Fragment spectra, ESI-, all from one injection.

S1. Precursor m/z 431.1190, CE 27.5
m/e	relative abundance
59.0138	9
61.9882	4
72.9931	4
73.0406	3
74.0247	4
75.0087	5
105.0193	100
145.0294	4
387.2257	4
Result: C18H23O12-; most likely C18H24O12 as [M-H]-. No structure assigned. Estimated probability 0.80.
Peak formulas, by exact mass: 145.0294 = C9H5O2- | 105.0193 = C3H5O4- | 75.0087 = C2H3O3- | 72.9931 = C2HO3- | 59.0138 = C2H3O2-

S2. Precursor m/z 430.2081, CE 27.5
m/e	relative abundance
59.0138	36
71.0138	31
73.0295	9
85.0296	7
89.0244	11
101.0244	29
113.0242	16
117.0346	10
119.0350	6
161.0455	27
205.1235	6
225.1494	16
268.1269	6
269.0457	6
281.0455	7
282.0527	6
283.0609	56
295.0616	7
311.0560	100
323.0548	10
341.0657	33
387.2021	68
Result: Ion formula probably C20H32NO9-. Estimated probability 0.80.
Peak formulas, by exact mass: 387.2021 = C19H31O8- | 225.1494 = C13H21O3- | 205.1235 = C13H17O2- | 161.0455 = C6H9O5- | 119.0350 = C4H7O4- | 117.0346 = C8H5O- | 113.0242 = C5H5O3- | 101.0244 = C4H5O3- | 89.0244 = C3H5O3- | 85.0296 = C4H5O2- | 73.0295 = C3H5O2- | 71.0138 = C3H3O2- | 59.0138 = C2H3O2-

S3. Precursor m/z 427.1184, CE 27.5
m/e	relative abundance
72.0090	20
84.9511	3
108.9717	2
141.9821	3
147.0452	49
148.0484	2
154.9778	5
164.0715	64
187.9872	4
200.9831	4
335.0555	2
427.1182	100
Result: Tentative formulas, best first: C18H23N2O8S- (74% of fragment height). If right, neutral C18H24N2O8S, [M-H]-. Assuming C18H23N2O8S-: fragment formulas: 200.9831 C2H5N2O7S-, 187.9872 C2H6NO7S-, 164.0715 C9H10NO2-, 147.0452 C9H7O2-, 141.9821 CH4NO5S-, 72.0090 C2H2NO2-. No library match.

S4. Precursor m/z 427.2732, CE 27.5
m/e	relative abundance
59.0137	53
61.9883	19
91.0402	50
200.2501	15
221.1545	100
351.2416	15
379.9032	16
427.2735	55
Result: Low-mass fragments fit 91.0402 C3H7O3-, 59.0137 C2H3O2-. Tentative formulas, best first: C22H40N2O4P- (81% of fragment height). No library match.

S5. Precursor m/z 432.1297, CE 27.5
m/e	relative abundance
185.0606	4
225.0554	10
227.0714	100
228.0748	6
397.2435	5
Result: No formula scored well. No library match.

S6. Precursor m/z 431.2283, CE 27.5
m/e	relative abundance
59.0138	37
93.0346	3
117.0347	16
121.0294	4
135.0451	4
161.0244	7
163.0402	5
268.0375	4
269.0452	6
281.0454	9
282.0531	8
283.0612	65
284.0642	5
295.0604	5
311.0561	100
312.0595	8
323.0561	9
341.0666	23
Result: Ion formula probably C21H35O9-. Some main peaks are unassigned, so the spectrum may be mixed.

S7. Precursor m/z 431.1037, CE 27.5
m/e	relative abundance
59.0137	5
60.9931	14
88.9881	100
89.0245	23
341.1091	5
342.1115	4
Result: Tentative formulas, best first: C14H23O15- (85% of fragment height); C19H19N4O6S- (90% of fragment height). Assuming C14H23O15-: assigned ions: 341.1091 C12H21O11-, 89.0245 C3H5O3-, 88.9881 C2HO4-, 60.9931 CHO3-, 59.0137 C2H3O2-. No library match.

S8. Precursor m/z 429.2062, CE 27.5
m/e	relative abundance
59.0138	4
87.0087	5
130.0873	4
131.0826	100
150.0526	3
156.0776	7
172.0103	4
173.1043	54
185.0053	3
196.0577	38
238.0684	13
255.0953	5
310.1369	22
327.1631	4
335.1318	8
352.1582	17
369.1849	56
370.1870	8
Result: Mass differences fit C2H4O2 to 369.1849. Low-mass fragments fit 173.1043 C6H13N4O2-, 156.0776 C6H10N3O2-, 131.0826 C5H11N2O2-. No formula scored well. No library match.

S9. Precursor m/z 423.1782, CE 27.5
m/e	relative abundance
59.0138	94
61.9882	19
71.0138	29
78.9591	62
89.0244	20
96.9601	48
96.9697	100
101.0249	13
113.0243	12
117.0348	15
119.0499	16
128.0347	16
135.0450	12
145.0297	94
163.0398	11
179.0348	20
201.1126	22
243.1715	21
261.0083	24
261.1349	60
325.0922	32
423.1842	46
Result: Low-mass fragments fit 119.0499 C8H7O-, 113.0243 C5H5O3-, 101.0249 C4H5O3-, 89.0244 C3H5O3-, 71.0138 C3H3O2-, 59.0138 C2H3O2-. Tentative formulas, best first: C18H32O9P- (69% of fragment height). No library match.

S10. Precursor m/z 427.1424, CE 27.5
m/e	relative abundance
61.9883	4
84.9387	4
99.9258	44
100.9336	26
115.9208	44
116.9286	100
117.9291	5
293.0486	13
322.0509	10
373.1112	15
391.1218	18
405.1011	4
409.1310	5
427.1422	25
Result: Mass differences fit 2 H2O to 391.1218, 3 H2O to 373.1112. No formula scored well. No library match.

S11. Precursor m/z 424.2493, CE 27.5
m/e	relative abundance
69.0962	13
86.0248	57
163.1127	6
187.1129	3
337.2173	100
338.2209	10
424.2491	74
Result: Ion formula probably C26H34NO4-. Estimated probability 0.80.
Peak formulas, by exact mass: 424.2491 = C26H34NO4- precursor | 337.2173 = C23H29O2- | 163.1127 = C11H15O- | 86.0248 = C3H4NO2-

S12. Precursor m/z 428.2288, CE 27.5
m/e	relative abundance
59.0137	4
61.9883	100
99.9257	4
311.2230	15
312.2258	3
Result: Tentative formulas, best first: C21H34NO8- (54% of fragment height). Assuming C21H34NO8-: fragments: 311.2230 C18H31O4-, 59.0137 C2H3O2-. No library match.

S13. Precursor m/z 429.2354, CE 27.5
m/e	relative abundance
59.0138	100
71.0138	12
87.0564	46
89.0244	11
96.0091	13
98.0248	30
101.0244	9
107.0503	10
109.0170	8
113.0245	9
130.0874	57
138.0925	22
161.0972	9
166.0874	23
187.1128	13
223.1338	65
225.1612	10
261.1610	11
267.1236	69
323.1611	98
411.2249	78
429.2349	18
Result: Ion formula probably C19H33N4O7-. Estimated probability 0.59.
Structure candidates for C19H34N4O7 [M-H]-, most likely first: CCC(C)C(NC(=O)C(CC(C)C)NC(=O)C(CC(=O)O)NC(=O)C(C)N)C(=O)O (in silico) (0.04) | CCC(C)C(NC(=O)C(NC(=O)C(CC(=O)O)NC(=O)C(C)N)C(C)CC)C(=O)O (in silico) (0.03) | CCC(C)C(NC(=O)C(CC(=O)O)NC(=O)C(C)N)C(=O)NC(CC(C)C)C(=O)O (in silico) (0.03) | none of these (0.90)
Peak formulas, by exact mass: 429.2349 = C19H33N4O7- precursor | 411.2249 = C19H31N4O6- | 323.1611 = C16H23N2O5- | 267.1236 = C14H19O5- | 261.1610 = C15H21N2O2- | 225.1612 = C12H21N2O2- | 223.1338 = C13H19O3- | 187.1128 = C13H15O- | 166.0874 = C9H12NO2- | 161.0972 = C11H13O- | 138.0925 = C8H12NO- | 130.0874 = C6H12NO2- | 113.0245 = C5H5O3- | 107.0503 = C7H7O- | 101.0244 = C4H5O3- | 98.0248 = C4H4NO2- | 96.0091 = C4H2NO2- | 89.0244 = C3H5O3- | 87.0564 = C3H7N2O- | 71.0138 = C3H3O2- | 59.0138 = C2H3O2-

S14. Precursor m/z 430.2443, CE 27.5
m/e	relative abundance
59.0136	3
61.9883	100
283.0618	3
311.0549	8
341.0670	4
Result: Tentative formulas, best first: C21H36NO8- (34% of fragment height). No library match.

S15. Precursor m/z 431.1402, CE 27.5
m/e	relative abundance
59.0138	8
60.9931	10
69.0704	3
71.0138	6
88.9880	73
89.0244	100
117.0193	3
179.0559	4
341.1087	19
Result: Ion formula probably C15H27O14-. Estimated probability 0.77.
Peak formulas, by exact mass: 341.1087 = C12H21O11- | 179.0559 = C6H11O6- | 89.0244 = C3H5O3- | 88.9880 = C2HO4- | 71.0138 = C3H3O2- | 60.9931 = CHO3- | 59.0138 = C2H3O2-

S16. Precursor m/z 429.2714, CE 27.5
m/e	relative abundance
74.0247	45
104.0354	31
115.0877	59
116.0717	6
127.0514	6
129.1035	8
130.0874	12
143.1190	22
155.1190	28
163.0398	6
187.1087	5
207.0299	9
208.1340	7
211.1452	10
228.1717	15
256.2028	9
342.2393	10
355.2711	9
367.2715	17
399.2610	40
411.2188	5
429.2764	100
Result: Mass differences fit CH2O to 399.2610, C2H2O3 to 355.2711. Low-mass fragments fit 155.1190 C8H15N2O-, 143.1190 C7H15N2O-, 130.0874 C6H12NO2-, 129.1035 C6H13N2O-, 127.0514 C5H7N2O2-, 116.0717 C5H10NO2-, 115.0877 C5H11N2O-, 104.0354 C3H6NO3-, 74.0247 C2H4NO2-. Tentative formulas, best first: C20H37N4O6- (100% of fragment height). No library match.

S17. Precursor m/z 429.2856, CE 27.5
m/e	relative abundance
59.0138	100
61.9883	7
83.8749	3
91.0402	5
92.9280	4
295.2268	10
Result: Ion formula probably C23H41O7-. Estimated probability 0.67.
Peak formulas, by exact mass: 91.0402 = C3H7O3- | 59.0138 = C2H3O2-

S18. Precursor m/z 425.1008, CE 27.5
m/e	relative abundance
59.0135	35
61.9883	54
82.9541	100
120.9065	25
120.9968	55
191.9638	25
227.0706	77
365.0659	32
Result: Ion formula probably C20H22ClO8-.

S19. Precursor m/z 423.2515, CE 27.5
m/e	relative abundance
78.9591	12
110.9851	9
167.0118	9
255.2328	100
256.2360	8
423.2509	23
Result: [M-H]- of C20H41O7P; a weak lead is CCCCCCCCCCCCCCCC(=O)OCC(O)COP(=O)(O)OC or something close to it. Class: Glycerophospholipids. Estimated probability 0.56.
Structure candidates for C20H41O7P [M-H]-, most likely first: CCCCCCCCCCCCCCCC(=O)OCC(O)COP(=O)(O)OC (0.56) | CCCCCCCCCCCCCCCC(=O)OC(CO)COP(=O)(O)OC (in silico) (0.04) | (2-methoxy-3-phosphonooxypropyl) hexadecanoate, CCCCCCCCCCCCCCCC(=O)OCC(COP(=O)(O)O)OC (0.04) | none of these (0.36)
Peak formulas, by exact mass: 423.2509 = C20H40O7P- precursor | 255.2328 = C16H31O2- | 167.0118 = C4H8O5P- | 110.9851 = CH4O4P- | 78.9591 = O3P-

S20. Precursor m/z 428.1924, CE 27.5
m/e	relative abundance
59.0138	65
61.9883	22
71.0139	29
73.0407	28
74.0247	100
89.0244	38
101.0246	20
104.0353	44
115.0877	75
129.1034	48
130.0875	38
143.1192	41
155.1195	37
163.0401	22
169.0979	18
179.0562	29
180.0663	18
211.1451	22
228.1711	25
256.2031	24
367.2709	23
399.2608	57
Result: Low-mass fragments fit 155.1195 C8H15N2O-, 143.1192 C7H15N2O-, 130.0875 C6H12NO2-, 129.1034 C6H13N2O-, 115.0877 C5H11N2O-, 104.0353 C3H6NO3-, 101.0246 C4H5O3-, 89.0244 C3H5O3-, 74.0247 C2H4NO2-, 73.0407 C2H5N2O-, 71.0139 C3H3O2-, 59.0138 C2H3O2-. No formula scored well. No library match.

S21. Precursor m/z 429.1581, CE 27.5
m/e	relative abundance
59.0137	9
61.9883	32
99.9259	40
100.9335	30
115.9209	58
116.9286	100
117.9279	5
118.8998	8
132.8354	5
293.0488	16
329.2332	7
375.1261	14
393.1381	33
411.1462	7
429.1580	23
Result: Mass differences fit 2 H2O to 393.1381, 3 H2O to 375.1261. Low-mass fragments fit 59.0137 C2H3O2-. No formula scored well. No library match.

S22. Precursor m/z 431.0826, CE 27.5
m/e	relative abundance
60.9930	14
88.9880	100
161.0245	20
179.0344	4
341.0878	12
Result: Tentative formulas, best first: C22H15N4O4S- (97% of fragment height). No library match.

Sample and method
Species named by the depositors: Pinellia ternata
Mass spectrometer: Q Exactive
Data set: Reference metabolome of Pinellia ternata, several tissues, redundant spectra removed
